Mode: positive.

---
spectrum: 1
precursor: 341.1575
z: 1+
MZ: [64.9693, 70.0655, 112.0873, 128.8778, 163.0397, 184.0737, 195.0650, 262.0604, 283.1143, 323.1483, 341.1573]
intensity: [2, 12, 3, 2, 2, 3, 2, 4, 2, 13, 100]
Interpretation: Losses from the precursor: H2O to 323.1483. Fragments with one fitting formula: 112.0873 C5H10N3+, 70.0655 C4H8N+. Tentative formulas, best first: C11H26N4O6P+, score 0.11. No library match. Retention 1.1 min.

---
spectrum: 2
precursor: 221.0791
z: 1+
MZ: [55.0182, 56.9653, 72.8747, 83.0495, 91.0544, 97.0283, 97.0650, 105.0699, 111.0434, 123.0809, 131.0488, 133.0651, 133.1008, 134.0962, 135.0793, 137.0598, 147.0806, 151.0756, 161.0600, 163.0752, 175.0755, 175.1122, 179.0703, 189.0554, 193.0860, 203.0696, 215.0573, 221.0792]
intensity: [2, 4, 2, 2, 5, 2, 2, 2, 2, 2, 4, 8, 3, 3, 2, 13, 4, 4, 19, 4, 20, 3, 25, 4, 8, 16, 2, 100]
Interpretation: Losses from the precursor: H2O to 203.0696. Fragments with one fitting formula: 133.1008 C10H13+, 123.0809 C8H11O+, 105.0699 C8H9+, 97.0650 C6H9O+, 97.0283 C5H5O2+, 91.0544 C7H7+, 83.0495 C5H7O+, 55.0182 C3H3O+. No confident formula. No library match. Retention 1.2 min.

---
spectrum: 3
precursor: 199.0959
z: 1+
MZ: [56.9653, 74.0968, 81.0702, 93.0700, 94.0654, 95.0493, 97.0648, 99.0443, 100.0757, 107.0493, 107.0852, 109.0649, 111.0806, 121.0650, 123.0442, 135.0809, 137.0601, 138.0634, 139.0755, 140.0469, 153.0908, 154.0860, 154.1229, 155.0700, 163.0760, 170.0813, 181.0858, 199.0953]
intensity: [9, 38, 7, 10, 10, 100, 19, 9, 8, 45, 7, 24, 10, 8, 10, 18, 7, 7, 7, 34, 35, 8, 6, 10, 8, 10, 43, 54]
label: [null, null, "C6H9+ loss of C4H6O4", "C7H9+ loss of C3H6O4", null, "C6H7O+ loss of C4H8O3", "C6H9O+ loss of C4H6O3", "C5H7O2+ loss of C5H8O2", null, "C7H7O+ loss of C3H8O3", "C8H11+ loss of C2H4O4", "C7H9O+ loss of C3H6O3", "C7H11O+ loss of C3H4O3", "C8H9O+ loss of C2H6O3", "C7H7O2+ loss of C3H8O2", "C9H11O+ loss of CH2O2 + H2O", "C8H9O2+ loss of C2H6O2", null, "C8H11O2+ loss of C2H4O2", "C7H8O3+•", "C9H13O2+ loss of CH2O2", null, null, "C8H11O3+ loss of C2H4O", "C10H11O2+ loss of 2 H2O", null, "C10H13O3+ loss of H2O", "C10H15O4+ (precursor)"]
Interpretation: Likely formula C10H14O4 ([M+H]+, ion C10H15O4+). A better scan would help confirm this. Retention 1.2 min.

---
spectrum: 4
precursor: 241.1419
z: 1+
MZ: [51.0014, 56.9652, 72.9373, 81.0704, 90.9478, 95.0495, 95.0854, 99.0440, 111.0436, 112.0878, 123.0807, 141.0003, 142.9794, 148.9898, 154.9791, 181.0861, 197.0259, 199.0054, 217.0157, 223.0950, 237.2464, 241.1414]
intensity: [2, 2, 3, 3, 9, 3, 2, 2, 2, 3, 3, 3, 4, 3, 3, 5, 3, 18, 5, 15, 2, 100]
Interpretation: Fragments with one fitting formula: 123.0807 C8H11O+, 99.0440 C5H7O2+, 95.0854 C7H11+, 95.0495 C6H7O+. No confident formula. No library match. Retention 1.4 min.

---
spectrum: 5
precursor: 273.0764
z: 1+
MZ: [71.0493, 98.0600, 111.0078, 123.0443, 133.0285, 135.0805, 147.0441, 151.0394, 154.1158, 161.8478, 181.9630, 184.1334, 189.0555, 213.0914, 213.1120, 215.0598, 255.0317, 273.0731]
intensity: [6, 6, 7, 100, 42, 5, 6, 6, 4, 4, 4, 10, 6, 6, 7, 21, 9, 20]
label: ["C4H7O+", null, "C5H3O3+ loss of C10H10O2", "C7H7O2+ loss of C8H6O3", "C8H5O2+ loss of C7H8O3", null, "C9H7O2+ loss of C6H6O3", "C8H7O3+ loss of C7H6O2", null, null, null, null, "C11H9O3+ loss of C4H4O2", null, null, null, null, "C15H13O5+ (precursor)"]
Interpretation: Likely formula C15H12O5 ([M+H]+, ion C15H13O5+). Retention 1.3 min.

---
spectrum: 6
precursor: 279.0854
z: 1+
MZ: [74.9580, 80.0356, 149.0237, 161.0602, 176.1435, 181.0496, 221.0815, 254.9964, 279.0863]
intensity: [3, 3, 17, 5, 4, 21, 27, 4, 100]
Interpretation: Tentative formulas, best first: C14H15O6+, score 0.50. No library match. Retention 1.4 min.

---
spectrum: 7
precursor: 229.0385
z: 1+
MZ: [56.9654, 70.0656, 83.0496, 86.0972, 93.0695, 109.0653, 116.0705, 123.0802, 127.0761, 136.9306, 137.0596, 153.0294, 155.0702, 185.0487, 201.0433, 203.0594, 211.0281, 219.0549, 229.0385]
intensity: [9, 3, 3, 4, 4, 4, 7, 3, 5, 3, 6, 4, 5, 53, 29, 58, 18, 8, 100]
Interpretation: Reads as metal adduct ion. Retention 1.2 min.

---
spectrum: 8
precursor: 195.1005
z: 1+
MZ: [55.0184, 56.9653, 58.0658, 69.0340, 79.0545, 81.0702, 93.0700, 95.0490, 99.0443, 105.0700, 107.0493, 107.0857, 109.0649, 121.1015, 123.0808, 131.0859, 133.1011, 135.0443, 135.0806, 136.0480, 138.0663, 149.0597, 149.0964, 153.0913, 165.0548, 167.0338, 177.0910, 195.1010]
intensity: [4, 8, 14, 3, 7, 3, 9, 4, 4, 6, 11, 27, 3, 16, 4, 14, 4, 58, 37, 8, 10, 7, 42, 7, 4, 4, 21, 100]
label: ["C3H3O+ loss of C8H12O2", null, null, "C4H5O+ loss of C7H10O2", "C6H7+ loss of C5H8O3", "C6H9+ loss of C5H6O3", "C7H9+ loss of C4H6O3", "C6H7O+ loss of C5H8O2", "C5H7O2+ loss of C6H8O", "C8H9+ loss of C3H6O3", "C7H7O+ loss of C4H8O2", "C8H11+ loss of C3H4O3", "C7H9O+ loss of C4H6O2", null, "C8H11O+ loss of C3H4O2", "C10H11+ loss of CH2O2 + H2O", "C10H13+ loss of CH2O3", "C8H7O2+ loss of C3H8O", "C9H11O+ loss of C2H4O2", null, null, "C9H9O2+ loss of C2H6O", "C10H13O+ loss of CH2O2", "C9H13O2+ loss of C2H2O", "C9H9O3+ loss of C2H6", null, "C11H13O2+ loss of H2O", "C11H15O3+ (precursor)"]
Interpretation: Likely formula C11H14O3 ([M+H]+, ion C11H15O3+). Retention 1.3 min.
Chance of each structure for C11H14O3 [M+H]+: Galiellalactone, CC1C=C2C(=O)OC3CCC(C1)C23O (0.18); Dehydrololiolide, (R)-, CC1(C)CC(=O)CC2(C)OC(=O)C=C12 (0.06); 4a,5-dimethyl-4,5,6,7-tetrahydroisochromene-1,3-dione, CC1CCC=C2C(=O)OC(=O)CC21C (0.04); 8-methyl-2-oxatricyclo[6.3.0.01,5]undecane-3,9-dione, CC12CCC3CC(=O)OC31CCC2=O (0.03); other (0.69)

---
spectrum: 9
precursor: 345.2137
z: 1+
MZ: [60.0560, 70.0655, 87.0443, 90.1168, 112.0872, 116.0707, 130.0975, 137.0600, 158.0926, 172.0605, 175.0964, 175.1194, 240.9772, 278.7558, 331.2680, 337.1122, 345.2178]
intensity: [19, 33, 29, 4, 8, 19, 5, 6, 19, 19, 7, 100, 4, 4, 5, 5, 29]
label: [null, "C4H8N+", "C4H7O2+", null, "C5H10N3+", "C5H10NO2+", "C5H12N3O+", "C8H9O2+", "C6H12N3O2+ loss of C9H17NO3", "C7H10NO4+ loss of C8H19N3O", "C8H15O4+ loss of C7H14N4O", "C6H15N4O2+ loss of C9H14O3", null, null, null, null, "C15H29N4O5+ (precursor)"]
Interpretation: Best ion formula, uncertain: C15H29N4O5+. Retention 1.2 min.
Chance of each structure for C15H28N4O5 [M+H]+: N=C(N)NCCCC(NC(=O)CCCCCCCC(=O)O)C(=O)O (in silico) (0.14); other (0.86)

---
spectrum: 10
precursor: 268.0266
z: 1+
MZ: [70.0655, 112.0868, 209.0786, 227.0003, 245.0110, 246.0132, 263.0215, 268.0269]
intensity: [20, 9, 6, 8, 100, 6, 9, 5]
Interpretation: No confident formula. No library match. Retention 1.2 min.

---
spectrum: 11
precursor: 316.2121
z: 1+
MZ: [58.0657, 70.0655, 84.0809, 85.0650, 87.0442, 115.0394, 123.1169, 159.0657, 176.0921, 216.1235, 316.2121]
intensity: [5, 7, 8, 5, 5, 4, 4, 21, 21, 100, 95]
label: ["C3H8N+", "C4H8N+", "C5H10N+", "C5H9O+", "C4H7O2+", "C5H7O3+", "C9H15+ loss of C7H15NO5", "C7H11O4+ loss of C9H19NO", "C7H14NO4+ loss of C9H16O", "C10H18NO4+ loss of C6H12O", "C16H30NO5+ (precursor)"]
Interpretation: Tentatively COC(=O)CCC(=O)OCCN1C(C)(C)CC(O)CC1(C)C (C16H29NO5, [M+H]+). Retention 1.3 min.
Chance of each structure for C16H29NO5 [M+H]+: COC(=O)CCC(=O)OCCN1C(C)(C)CC(O)CC1(C)C (0.63); C=C(CC(=O)OC)OOCCN1C(C)(C)CC(O)CC1(C)C (0.06); COC(=O)CCC(=O)OCCN1C(C)(C)CCC(O)C1(C)C (0.03); other (0.28)

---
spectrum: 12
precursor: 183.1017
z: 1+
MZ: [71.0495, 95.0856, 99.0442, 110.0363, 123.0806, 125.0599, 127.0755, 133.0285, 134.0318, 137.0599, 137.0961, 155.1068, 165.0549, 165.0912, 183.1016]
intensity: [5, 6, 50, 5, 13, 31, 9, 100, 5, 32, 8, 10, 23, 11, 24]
label: ["C4H7O+ loss of C6H8O2", "C7H11+ loss of C3H4O3", "C5H7O2+ loss of C5H8O", null, "C8H11O+ loss of C2H4O2", "C7H9O2+ loss of C3H6O", "C7H11O2+ loss of C3H4O", null, null, "C8H9O2+ loss of C2H6O", "C9H13O+ loss of CH2O2", "C9H15O2+ loss of CO", null, "C10H13O2+ loss of H2O", "C10H15O3+ (precursor)"]
Interpretation: Likely formula C10H14O3 ([M+H]+, ion C10H15O3+). Retention 1.3 min.

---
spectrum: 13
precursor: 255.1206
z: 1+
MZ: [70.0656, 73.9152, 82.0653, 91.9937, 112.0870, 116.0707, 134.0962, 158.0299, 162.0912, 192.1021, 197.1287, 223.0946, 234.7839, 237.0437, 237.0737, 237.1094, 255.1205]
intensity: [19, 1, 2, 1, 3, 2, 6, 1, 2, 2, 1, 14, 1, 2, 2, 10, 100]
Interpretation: Losses from the precursor: H2O to 237.1094, CH4O to 223.0946. Tentative formulas, best first: C9H15N6O3+, score 0.50. The first would be C9H14N6O3 as [M+H]+. Under C9H15N6O3+: peaks explained: 237.1094 C9H13N6O2+, 223.0946 C8H11N6O2+, 116.0707 C5H10NO2+, 112.0870 C5H10N3+, 82.0653 C5H8N+, 70.0656 C4H8N+. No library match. Retention 1.2 min.

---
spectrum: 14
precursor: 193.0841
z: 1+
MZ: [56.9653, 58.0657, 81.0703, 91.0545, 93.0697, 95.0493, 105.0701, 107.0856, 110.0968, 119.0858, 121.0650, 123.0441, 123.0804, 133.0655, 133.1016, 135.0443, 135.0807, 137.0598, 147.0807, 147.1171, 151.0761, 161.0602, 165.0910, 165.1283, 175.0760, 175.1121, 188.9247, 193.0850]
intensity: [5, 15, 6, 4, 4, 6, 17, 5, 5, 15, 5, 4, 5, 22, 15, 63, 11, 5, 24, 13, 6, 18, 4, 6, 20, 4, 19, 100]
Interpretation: Best ion formula, uncertain: C9H14NaO3+. The call may need more than this one scan. Retention 1.4 min.

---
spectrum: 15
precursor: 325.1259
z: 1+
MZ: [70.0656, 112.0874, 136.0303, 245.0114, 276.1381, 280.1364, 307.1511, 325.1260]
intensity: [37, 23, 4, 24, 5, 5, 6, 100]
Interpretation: Fragments with one fitting formula: 112.0874 C5H10N3+, 70.0656 C4H8N+. No confident formula. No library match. Retention 1.2 min.

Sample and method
Acquired on: Q Exactive
Run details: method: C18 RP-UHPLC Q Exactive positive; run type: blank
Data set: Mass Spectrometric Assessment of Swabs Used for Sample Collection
